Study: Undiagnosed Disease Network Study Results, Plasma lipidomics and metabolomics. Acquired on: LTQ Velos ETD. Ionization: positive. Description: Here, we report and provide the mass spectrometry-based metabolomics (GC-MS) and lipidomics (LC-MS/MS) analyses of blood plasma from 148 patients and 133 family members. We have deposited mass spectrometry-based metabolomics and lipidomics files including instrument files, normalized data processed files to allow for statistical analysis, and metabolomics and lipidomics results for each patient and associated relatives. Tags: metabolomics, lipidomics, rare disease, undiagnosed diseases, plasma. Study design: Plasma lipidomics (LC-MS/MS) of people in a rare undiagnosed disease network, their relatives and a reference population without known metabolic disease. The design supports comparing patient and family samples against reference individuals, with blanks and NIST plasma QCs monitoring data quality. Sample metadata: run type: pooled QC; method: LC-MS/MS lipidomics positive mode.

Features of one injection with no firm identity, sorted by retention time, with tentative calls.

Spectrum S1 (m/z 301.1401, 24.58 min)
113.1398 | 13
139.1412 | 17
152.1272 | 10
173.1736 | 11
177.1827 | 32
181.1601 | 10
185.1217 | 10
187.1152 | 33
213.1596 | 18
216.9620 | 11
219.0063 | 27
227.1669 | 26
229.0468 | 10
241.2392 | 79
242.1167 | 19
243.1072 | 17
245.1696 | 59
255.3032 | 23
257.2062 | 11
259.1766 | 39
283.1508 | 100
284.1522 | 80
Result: Ion formula probably C16H22NaO4+. Some main peaks are unassigned, so the spectrum may be mixed.

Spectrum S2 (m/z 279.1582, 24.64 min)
149.0233 | 100 <C8H5O3+>
262.1801 | 7
Result: C16H23O4+; most likely C16H22O4 as [M+H]+. No structure assigned. Class: Benzene and substituted derivatives.
Possible structures for C16H22O4 [M+H]+ (probability): Dibutyl phthalate, CCCCOC(=O)c1ccccc1C(=O)OCCCC, p=30% | Diisobutyl phthalate, CC(C)COC(=O)c1ccccc1C(=O)OCC(C)C, p=11% | MEHP, CCCCC(CC)COC(=O)c1ccccc1C(=O)O, p=7% | Octyl hydrogen phthalate, CCCCCCCCOC(=O)c1ccccc1C(=O)O, p=5% | something else, p=47%

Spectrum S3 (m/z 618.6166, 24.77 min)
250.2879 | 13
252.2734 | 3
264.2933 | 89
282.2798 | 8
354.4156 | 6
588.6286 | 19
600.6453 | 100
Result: Ion formula probably C41H80NO2+. A better scan would help confirm this. Some main peaks are unassigned, so the spectrum may be mixed.

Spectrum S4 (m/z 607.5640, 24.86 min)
95.0854 | 35 <C7H11+>
96.0886 | 2
97.1010 | 18 <C7H13+>
98.1043 | 1
109.1011 | 27 <C8H13+>
110.1045 | 2
111.1168 | 11 <C8H15+>
112.1201 | 1
123.1169 | 18 <C9H15+>
124.1201 | 1
125.1326 | 3 <C9H17+>
137.1326 | 10 <C10H17+>
138.1359 | 1
151.1484 | 4 <C11H19+>
165.1640 | 2 <C12H21+>
179.1796 | 2 <C13H23+>
193.1954 | 1 <C14H25+>
249.2579 | 6 <C18H33+>
250.2613 | 1
267.2686 | 19 <C18H35O+>
268.2719 | 4
607.5663 | 100 <precursor>
Result: Composition C39H75O4+; not identified further.

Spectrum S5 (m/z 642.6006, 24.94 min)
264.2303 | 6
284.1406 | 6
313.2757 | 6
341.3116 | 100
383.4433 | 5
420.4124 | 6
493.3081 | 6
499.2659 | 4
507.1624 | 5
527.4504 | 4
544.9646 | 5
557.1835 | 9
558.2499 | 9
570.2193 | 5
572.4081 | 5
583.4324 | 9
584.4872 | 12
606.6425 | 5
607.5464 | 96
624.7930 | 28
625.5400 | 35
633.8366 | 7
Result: Ion formula probably C39H80NO5+. Some main peaks are unassigned, so the spectrum may be mixed.

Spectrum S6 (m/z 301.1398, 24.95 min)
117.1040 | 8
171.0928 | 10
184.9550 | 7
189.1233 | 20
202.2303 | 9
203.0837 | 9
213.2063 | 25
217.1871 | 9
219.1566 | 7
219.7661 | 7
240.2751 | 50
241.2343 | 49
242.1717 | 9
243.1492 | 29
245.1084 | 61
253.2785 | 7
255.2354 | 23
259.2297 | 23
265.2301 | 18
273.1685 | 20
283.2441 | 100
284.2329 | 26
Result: Ion formula probably C16H22NaO4+. A better scan would help confirm this. Some main peaks are unassigned, so the spectrum may be mixed.

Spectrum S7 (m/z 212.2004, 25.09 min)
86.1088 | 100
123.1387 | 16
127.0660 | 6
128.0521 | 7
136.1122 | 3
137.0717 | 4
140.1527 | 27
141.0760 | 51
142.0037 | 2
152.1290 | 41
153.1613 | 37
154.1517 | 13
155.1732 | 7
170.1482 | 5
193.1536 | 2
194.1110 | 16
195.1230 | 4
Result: Ion formula probably C13H26NO+. Some main peaks are unassigned, so the spectrum may be mixed.

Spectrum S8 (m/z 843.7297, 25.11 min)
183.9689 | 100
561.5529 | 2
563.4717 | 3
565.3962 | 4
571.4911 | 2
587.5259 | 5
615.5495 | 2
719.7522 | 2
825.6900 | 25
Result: Ion formula probably C49H100N2O6P+. A better scan would help confirm this. Some main peaks are unassigned, so the spectrum may be mixed.
